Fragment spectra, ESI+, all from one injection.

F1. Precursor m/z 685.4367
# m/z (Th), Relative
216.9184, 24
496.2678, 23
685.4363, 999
Best ion formula, uncertain: C42H63NaO4P+. Another ion of the same compound would help confirm this. Retention time: 11.6 min.

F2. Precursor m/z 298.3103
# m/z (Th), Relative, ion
116.1075, 45, C6H14NO+ (loss of C13H26)
256.2653, 321, C16H34NO+ (loss of C3H6)
257.2706, 58, 
298.3109, 999, C19H40NO+ precursor
Likely formula C19H39NO ([M+H]+, ion C19H40NO+). Likely class: Fatty Acyls. Confidence 0.99. Retention time: 8.9 min.
Chance of each structure for C19H39NO [M+H]+: 0.15 Hexadecanoic acid propylamide, CCCCCCCCCCCCCCCC(=O)NCCC | 0.09 Palmitoylisopropylamide, CCCCCCCCCCCCCCCC(=O)NC(C)C | 0.76 not listed

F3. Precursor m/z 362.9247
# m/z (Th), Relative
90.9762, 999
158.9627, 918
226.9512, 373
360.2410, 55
Likely inorganic or metal-containing ion. Confidence 0.80. Retention time: 12.2 min.

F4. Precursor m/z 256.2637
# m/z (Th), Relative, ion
74.0600, 22, C3H8NO+ (loss of C13H26)
88.0765, 115, C4H10NO+ (loss of C12H24)
95.0856, 18, C7H11+ (loss of C9H23NO)
102.0915, 64, C5H12NO+ (loss of C11H22)
114.0944, 15, 
116.1094, 36, 
130.1205, 24, 
144.1373, 21, C8H18NO+ (loss of C8H16)
158.1552, 21, 
172.1656, 15, 
256.2643, 999, C16H34NO+ precursor
[M+H]+ of C16H33NO; probably Palmitamide, CCCCCCCCCCCCCCCC(N)=O or a near isomer. Likely class: Fatty Acyls. Confidence 0.74. Retention time: 8.0 min.
Chance of each structure for C16H33NO [M+H]+: 0.74 Palmitamide, CCCCCCCCCCCCCCCC(N)=O | 0.26 not listed

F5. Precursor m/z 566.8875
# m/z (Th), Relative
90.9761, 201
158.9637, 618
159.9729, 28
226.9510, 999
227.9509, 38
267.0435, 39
Likely inorganic or metal-containing ion. Confidence 0.80. Retention time: 12.1 min.

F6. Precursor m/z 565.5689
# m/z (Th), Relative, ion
281.2965, 153, C18H37N2+
282.2798, 999, C18H36NO+
283.2838, 132, 
299.3043, 261, C18H39N2O+
300.3069, 86, 
309.3262, 137, C20H41N2+
310.3103, 855, C20H40NO+
311.3141, 172, 
327.3380, 281, C20H43N2O+
328.3396, 63, 
563.3663, 26, 
565.5735, 125, 
[M+H]+ of C36H72N2O2; probably N-[2-(hexadecanoylamino)ethyl]octadecanamide, CCCCCCCCCCCCCCCCCC(=O)NCCNC(=O)CCCCCCCCCCCCCCC or a near isomer. Likely class: Fatty Acyls. Confidence 0.73. Retention time: 10.3 min.
Chance of each structure for C36H72N2O2 [M+H]+: 0.73 N-[2-(hexadecanoylamino)ethyl]octadecanamide, CCCCCCCCCCCCCCCCCC(=O)NCCNC(=O)CCCCCCCCCCCCCCC | 0.27 not listed

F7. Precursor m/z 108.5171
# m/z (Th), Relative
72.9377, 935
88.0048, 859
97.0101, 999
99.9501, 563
Likely inorganic or metal-containing ion. A better scan would help confirm this. Confidence 0.71. Retention time: 12.2 min.

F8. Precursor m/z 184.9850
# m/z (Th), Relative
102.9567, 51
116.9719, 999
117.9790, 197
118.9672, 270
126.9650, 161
Likely inorganic or metal-containing ion. Confidence 0.80. Retention time: 10.6 min.

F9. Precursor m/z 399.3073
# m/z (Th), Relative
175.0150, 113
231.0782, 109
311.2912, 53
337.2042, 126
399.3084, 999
Composition C21H44NaO5+; not identified further. Another ion of the same compound would help confirm this. Retention time: 7.9 min.

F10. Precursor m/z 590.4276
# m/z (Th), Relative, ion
85.1012, 119, C6H13+
89.0603, 597, 
121.0653, 274, C8H9O+
133.0857, 999, 
147.0795, 201, C10H11O+
149.0955, 96, C10H13O+
163.1115, 75, C11H15O+
165.0912, 418, C10H13O2+
177.1127, 413, 
209.1167, 158, C12H17O3+
221.1384, 107, 
247.2058, 992, C17H27O+
248.2092, 207, 
273.2185, 80, 
291.2314, 921, C19H31O2+
292.2360, 169, 
335.2610, 112, 
447.2591, 195, C22H39O9+ (loss of C9H21N)
448.2614, 95, 
573.3990, 238, C31H57O9+ (loss of NH3)
574.4012, 98, 
590.4244, 129, C31H60NO9+ precursor
[M+NH4]+ of C31H56O9; a weak lead is CCCCCCCCCc1ccc(OCCOCCOCCOCCOCCOCCOCCOCCO)cc1 or something close to it. Likely class: Phenol ethers. Confidence 0.52. Retention time: 7.3 min.
Chance of each structure for C31H56O9 [M+NH4]+: 0.30 CCCCCCCCCc1ccc(OCCOCCOCCOCCOCCOCCOCCOCCO)cc1 | 0.20 CCCCCCC(C)(C)c1ccc(OCCOCCOCCOCCOCCOCCOCCOCCO)cc1 | 0.50 not listed

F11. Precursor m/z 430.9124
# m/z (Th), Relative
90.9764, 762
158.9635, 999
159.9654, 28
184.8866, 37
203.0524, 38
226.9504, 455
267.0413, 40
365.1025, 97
Likely inorganic or metal-containing ion. Confidence 0.80. Retention time: 12.2 min.

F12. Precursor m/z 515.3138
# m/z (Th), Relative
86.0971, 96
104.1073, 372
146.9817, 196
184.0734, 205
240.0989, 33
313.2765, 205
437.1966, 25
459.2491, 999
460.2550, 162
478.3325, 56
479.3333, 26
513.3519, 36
Neutral losses: C4H8 to 459.2491. Small ions: 104.1073 C5H14NO+, 86.0971 C5H12N+. Retention time: 6.7 min.

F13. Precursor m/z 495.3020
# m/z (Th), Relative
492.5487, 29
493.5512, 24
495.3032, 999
Best ion formula, uncertain: C33H39N2O2+. A better scan would help confirm this. Retention time: 9.5 min.

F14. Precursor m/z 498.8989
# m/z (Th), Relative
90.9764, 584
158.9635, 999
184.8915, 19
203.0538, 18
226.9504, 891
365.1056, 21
Likely salt cluster ion: C7H3O10F6Na6+. Confidence 0.96. Retention time: 12.2 min.

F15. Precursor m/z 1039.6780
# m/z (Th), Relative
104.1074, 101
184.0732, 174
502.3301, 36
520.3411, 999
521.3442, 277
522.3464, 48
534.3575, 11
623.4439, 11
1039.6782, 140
Best ion formula, uncertain: C52H101N2O14P2+. Some main peaks are unassigned, so the spectrum may be mixed. Retention time: 6.5 min.

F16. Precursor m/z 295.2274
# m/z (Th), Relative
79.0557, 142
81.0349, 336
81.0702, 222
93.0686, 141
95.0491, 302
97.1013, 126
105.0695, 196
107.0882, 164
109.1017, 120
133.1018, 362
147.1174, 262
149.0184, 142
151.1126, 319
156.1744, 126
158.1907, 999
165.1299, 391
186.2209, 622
Best ion formula, uncertain: C18H31O3+. A better scan would help confirm this. Retention time: 7.0 min.

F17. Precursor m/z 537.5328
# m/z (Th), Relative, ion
129.9869, 39, 
281.2954, 114, C18H37N2+
282.2792, 999, C18H36NO+
283.2816, 177, 
284.2839, 35, 
299.3048, 279, C18H39N2O+
300.3054, 80, 
537.5394, 40, C34H69N2O2+ precursor
[M+H]+ of C34H68N2O2; a weak lead is N-[2-(hexadecanoylamino)ethyl]hexadecanamide, CCCCCCCCCCCCCCCC(=O)NCCNC(=O)CCCCCCCCCCCCCCC or something close to it. Likely class: Fatty Acyls. Confidence 0.68. Retention time: 11.7 min.
Chance of each structure for C34H68N2O2 [M+H]+: 0.68 N-[2-(hexadecanoylamino)ethyl]hexadecanamide, CCCCCCCCCCCCCCCC(=O)NCCNC(=O)CCCCCCCCCCCCCCC | 0.32 not listed

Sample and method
Source given for the study: food metagenome
Mass spectrometer: maXis
Preparation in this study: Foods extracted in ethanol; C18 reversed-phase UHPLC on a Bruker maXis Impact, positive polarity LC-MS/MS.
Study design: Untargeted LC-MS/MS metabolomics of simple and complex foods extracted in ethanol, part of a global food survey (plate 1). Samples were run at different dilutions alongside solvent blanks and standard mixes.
Material: food
Dose: 10x dilution
Extract: ethanol
Method: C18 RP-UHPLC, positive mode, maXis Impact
Study: FOOD Project - Plate 1
MassIVE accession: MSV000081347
